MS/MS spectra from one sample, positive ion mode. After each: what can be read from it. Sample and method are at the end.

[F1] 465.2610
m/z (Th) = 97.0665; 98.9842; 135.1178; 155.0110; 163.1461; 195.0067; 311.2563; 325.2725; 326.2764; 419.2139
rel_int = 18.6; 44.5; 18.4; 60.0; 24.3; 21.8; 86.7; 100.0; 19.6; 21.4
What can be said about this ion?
Best ion formula, uncertain: C22H42O8P+. It comes off at 6.2 min.

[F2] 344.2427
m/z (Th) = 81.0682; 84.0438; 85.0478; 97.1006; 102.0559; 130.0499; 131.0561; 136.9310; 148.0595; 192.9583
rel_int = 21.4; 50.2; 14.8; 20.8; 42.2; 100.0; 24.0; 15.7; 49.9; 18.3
annotation = -; C4H6NO+; -; C7H13+; -; C5H8NO3+; -; -; C5H10NO4+ loss of C13H24O; -
Which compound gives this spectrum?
C18H34NO5+; most likely C18H33NO5 as [M+H]+. No structure assigned. Class: Carboxylic acids and derivatives. It comes off at 6.1 min.

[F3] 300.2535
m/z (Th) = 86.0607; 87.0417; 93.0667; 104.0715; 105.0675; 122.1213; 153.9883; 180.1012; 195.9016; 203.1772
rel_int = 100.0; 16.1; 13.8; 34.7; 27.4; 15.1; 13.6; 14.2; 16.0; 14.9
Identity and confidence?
Composition C17H34NO3+; not identified further. Much of the strong signal is not assigned to this ion. It comes off at 6.4 min.

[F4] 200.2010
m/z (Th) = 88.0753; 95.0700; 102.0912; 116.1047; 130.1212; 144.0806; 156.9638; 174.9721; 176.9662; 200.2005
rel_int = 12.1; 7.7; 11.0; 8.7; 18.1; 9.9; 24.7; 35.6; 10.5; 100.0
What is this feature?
Best ion formula, uncertain: C12H26NO+. It comes off at 6.2 min.

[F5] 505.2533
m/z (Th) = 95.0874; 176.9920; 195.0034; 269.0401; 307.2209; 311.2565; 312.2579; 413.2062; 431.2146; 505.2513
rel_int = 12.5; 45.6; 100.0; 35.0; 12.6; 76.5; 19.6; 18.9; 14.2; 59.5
annotation = -; C3H7NaO5P+; C3H9NaO6P+; -; -; -; -; -; C19H37NaO7P+ loss of C3H6O2; C22H43NaO9P+ (precursor)
Identity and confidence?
Likely the lipid LPG 16:1 (C22H43O9P, [M+Na]+). It comes off at 6.2 min.

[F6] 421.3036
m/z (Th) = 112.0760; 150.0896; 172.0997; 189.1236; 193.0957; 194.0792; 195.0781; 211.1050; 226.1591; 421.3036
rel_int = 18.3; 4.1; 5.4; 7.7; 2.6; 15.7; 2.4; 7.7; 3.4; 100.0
annotation = C6H10NO+; C7H13NNaO+; C11H12N2+•; -; C10H13N2O2+; C8H13NNaO3+; -; C8H16N2NaO3+; C16H20N+ loss of C6H22NNaO4; C22H42N2NaO4+ (precursor)
Best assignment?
C22H42N2NaO4+; most likely C22H42N2O4 as [M+Na]+. No structure assigned. This ion alone may not settle the call. It comes off at 6.3 min.

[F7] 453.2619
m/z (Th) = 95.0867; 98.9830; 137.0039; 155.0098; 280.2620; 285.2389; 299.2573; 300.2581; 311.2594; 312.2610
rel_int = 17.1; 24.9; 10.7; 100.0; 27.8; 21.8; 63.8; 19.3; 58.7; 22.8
annotation = -; H4O4P+; -; C3H8O5P+; -; -; C18H35O3+ loss of C3H7O5P; -; C19H35O3+ loss of C2H7O5P; -
What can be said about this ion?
C21H42O8P+; most likely C21H41O8P as [M+H]+. No structure assigned. Class: Glycerophospholipids. It comes off at 6.2 min.

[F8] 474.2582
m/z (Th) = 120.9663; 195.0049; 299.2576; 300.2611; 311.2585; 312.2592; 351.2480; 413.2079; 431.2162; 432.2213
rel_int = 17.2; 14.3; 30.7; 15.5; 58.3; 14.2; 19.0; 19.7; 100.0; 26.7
annotation = -; -; C18H35O3+ loss of C3H7NNaO4P; -; C19H35O3+ loss of C2H7NNaO4P; -; C19H36NaO4+ loss of C2H6NO3P; C19H35NaO6P+ loss of C2H7NO; C19H37NaO7P+ loss of C2H5N; -
Annotation?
Likely the lipid LPE 16:1 (C21H42NO7P, [M+Na]+). It comes off at 6.1 min.

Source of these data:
The study covers: Staphylococcus aureus, Staphylococcus haemolyticus, Acinetobacter pittii, Pantoea conspicua
Mass spectrometer: maXis
Sample metadata: extract: 50% methanol; method: C18 reversed phase, positive mode, maXis Impact; material: bacterial isolate extract
Title: Metabolome vs Metagenome Project
Tags: Bacteria, ISS
